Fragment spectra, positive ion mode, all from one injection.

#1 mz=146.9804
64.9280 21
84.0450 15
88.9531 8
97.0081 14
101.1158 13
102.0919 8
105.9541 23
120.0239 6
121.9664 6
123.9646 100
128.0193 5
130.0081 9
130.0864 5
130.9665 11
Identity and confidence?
Likely inorganic or metal-containing ion. Confidence 0.80. Elutes at 179 s.

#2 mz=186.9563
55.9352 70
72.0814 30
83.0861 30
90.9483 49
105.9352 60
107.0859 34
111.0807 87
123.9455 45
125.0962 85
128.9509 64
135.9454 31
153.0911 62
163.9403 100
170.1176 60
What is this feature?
Likely inorganic or metal-containing ion. Confidence 0.80. Elutes at 161 s.

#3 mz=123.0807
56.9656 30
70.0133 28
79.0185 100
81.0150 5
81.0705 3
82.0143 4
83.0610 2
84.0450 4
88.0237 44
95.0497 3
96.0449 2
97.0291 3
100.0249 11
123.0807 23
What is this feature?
Likely formula C8H10O ([M+H]+, ion C8H11O+). Elutes at 158 s.

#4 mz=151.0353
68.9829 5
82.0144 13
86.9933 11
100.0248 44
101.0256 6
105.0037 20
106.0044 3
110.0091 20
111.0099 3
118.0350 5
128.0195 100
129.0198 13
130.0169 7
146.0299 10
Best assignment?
Likely magnesium adduct ion: MgC5H7N2O2+. Confidence 0.79. Elutes at 182 s.

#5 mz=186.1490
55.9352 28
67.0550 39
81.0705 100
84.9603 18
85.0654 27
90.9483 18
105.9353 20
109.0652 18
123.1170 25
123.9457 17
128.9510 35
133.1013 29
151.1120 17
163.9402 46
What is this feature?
Precursor loses H2O + NH3 to 151.1120. Fragments: 133.1013 C10H13+, 85.0654 C5H9O+, 81.0705 C6H9+, 67.0550 C5H7+. Likely formula C10H16O2 ([M+NH4]+, ion C10H20NO2+). Confidence 0.79. Elutes at 176 s.

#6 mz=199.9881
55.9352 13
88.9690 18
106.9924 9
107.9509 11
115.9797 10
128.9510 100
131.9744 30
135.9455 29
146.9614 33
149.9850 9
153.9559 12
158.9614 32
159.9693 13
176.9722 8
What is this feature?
Likely inorganic or metal-containing ion. Confidence 0.80. Elutes at 165 s.

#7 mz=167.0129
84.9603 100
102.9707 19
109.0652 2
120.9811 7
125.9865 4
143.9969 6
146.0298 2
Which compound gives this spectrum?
Likely inorganic or metal-containing ion. Confidence 0.80. Elutes at 167 s.

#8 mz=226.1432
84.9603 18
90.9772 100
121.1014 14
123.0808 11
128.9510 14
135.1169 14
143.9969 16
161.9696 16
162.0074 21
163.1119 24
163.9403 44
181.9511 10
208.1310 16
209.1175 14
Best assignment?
Precursor loses NH3 to 209.1175. Fragments with one fitting formula: 163.1119 C11H15O+, 135.1169 C10H15+, 121.1014 C9H13+. No confident formula. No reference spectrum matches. Elutes at 178 s.

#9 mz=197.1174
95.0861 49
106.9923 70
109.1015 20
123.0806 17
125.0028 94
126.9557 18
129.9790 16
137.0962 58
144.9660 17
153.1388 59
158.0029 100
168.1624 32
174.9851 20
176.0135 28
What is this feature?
Precursor loses C2H4O2 to 137.0962. Tentative composition C11H17O3+. A better scan would help confirm this. Some main peaks are unassigned, so the spectrum may be mixed. Elutes at 183 s.

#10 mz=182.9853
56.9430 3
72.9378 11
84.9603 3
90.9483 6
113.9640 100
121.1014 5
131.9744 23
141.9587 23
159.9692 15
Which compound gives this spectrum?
Likely inorganic or metal-containing ion. Confidence 0.80. Elutes at 171 s.

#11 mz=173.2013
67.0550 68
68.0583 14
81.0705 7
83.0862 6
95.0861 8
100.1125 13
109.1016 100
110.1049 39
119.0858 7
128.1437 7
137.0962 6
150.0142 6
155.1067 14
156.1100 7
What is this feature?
Tentative composition C10H25N2+. This spectrum alone may not be enough to confirm it. Some main peaks are unassigned, so the spectrum may be mixed. Elutes at 159 s.

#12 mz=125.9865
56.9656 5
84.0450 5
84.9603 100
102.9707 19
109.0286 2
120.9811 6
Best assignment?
Likely calcium adduct ion: CaC3H4NO2+. Confidence 0.65. Elutes at 184 s.

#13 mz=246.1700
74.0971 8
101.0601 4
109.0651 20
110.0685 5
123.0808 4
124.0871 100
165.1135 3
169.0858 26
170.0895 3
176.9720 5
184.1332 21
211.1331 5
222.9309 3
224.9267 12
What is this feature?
Main product ions: 184.1332 C10H18NO2+, 169.0858 C9H13O3+. Tentative composition C12H24NO4+. Elutes at 173 s.

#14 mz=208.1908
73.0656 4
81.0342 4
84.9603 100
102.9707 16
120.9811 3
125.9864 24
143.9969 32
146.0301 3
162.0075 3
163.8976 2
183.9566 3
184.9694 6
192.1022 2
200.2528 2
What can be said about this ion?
Composition C10H26NO3+; not identified further. Another ion of the same compound would help confirm this. Some main peaks are unassigned, so the spectrum may be mixed. Elutes at 168 s.

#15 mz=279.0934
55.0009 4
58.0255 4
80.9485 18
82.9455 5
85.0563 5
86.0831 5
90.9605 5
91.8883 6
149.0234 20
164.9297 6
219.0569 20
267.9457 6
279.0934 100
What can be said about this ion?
Composition C18H16OP+; not identified further. A better scan would help confirm this. Elutes at 166 s.

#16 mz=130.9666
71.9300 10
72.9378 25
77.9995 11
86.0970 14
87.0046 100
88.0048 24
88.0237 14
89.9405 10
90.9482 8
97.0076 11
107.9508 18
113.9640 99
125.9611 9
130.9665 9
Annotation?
Likely iron adduct ion: FeC2H5NO2+. A better scan would help confirm this. Confidence 0.95. Elutes at 158 s.

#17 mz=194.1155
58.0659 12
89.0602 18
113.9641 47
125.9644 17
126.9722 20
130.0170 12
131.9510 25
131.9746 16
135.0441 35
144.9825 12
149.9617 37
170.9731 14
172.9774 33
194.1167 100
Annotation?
Likely inorganic or metal-containing ion. A better scan would help confirm this. Confidence 0.78. Elutes at 190 s.

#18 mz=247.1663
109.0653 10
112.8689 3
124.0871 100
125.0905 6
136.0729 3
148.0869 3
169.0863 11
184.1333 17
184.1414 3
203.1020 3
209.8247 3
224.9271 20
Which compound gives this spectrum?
Tentative composition C12H19N6+. A better scan would help confirm this. Confidence 0.88. Elutes at 172 s.

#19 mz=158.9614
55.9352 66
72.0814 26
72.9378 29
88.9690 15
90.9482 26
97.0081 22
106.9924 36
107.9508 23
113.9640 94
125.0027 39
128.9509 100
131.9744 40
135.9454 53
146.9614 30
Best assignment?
Likely inorganic or metal-containing ion. Confidence 0.80. Elutes at 177 s.

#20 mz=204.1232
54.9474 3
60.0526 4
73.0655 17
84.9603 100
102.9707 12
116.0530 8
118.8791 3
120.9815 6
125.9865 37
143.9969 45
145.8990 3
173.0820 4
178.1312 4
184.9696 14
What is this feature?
Tentative composition C9H18NO4+. Another ion of the same compound would help confirm this. Some main peaks are unassigned, so the spectrum may be mixed. Elutes at 171 s.

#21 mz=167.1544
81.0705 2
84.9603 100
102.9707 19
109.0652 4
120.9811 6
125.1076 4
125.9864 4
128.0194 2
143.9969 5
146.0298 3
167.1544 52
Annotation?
Tentative composition C10H19N2+. This spectrum alone may not be enough to confirm it. Some main peaks are unassigned, so the spectrum may be mixed. Elutes at 166 s.

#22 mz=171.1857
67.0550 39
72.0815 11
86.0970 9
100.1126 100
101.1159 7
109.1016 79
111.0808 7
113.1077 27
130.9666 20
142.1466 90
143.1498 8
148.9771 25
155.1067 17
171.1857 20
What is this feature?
Main product ions: 100.1126 C6H14N+, 67.0550 C5H7+. Likely formula C10H22N2 ([M+H]+, ion C10H23N2+). Confidence 0.85. Elutes at 184 s.

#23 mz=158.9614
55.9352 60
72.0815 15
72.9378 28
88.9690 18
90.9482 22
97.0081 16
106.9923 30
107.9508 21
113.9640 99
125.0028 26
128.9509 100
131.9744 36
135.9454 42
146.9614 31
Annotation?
Likely inorganic or metal-containing ion. Confidence 0.80. Elutes at 156 s.

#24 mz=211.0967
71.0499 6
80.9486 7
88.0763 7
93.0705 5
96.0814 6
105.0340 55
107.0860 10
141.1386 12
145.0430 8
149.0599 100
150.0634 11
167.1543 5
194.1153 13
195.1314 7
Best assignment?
Peaks explained: 149.0599 C9H9O2+, 105.0340 C7H5O+. Likely formula C11H14O4 ([M+H]+, ion C11H15O4+). Confidence 0.83. Elutes at 191 s.
Structure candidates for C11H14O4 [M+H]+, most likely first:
2-(2-Hydroxyethoxy)ethyl benzoate, O=C(OCCOCCO)c1ccccc1, p=0.19
2-(methoxymethoxy)ethyl benzoate, COCOCCOC(=O)c1ccccc1, p=0.03
something else, p=0.78

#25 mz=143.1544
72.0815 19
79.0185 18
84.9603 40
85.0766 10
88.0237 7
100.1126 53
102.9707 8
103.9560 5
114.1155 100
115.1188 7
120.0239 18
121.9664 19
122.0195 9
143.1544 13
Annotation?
Peaks explained: 100.1126 C6H14N+, 72.0815 C4H10N+. Likely formula C8H18N2 ([M+H]+, ion C8H19N2+). Confidence 0.74. Elutes at 179 s.

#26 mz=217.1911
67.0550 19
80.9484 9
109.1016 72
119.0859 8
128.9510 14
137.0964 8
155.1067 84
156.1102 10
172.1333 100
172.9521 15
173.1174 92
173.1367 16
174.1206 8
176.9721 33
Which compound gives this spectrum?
Precursor loses C2H7N to 172.1333. Tentative composition C11H25N2O2+. Another ion of the same compound would help confirm this. Some main peaks are unassigned, so the spectrum may be mixed. Elutes at 157 s.

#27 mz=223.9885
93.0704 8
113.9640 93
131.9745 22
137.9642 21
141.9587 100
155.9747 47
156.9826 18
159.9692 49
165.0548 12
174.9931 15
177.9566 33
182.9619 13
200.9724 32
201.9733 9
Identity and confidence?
Likely inorganic or metal-containing ion. Confidence 0.80. Elutes at 176 s.

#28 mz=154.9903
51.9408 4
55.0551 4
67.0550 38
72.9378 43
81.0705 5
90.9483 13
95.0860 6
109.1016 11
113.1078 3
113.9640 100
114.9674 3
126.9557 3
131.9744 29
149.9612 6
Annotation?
Likely iron adduct ion: FeC4H7N2O+. Confidence 0.94. Elutes at 168 s.

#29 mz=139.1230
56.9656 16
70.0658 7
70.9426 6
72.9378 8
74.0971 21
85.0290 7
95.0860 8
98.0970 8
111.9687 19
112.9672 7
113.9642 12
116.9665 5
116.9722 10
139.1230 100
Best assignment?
Tentative composition C8H15N2+. This spectrum alone may not be enough to confirm it. Elutes at 169 s.

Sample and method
MS platform: Q Exactive
Study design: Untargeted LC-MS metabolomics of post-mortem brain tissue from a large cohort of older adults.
Run type: blank
Study: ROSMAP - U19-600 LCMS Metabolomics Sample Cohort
Tags: brain
Accession: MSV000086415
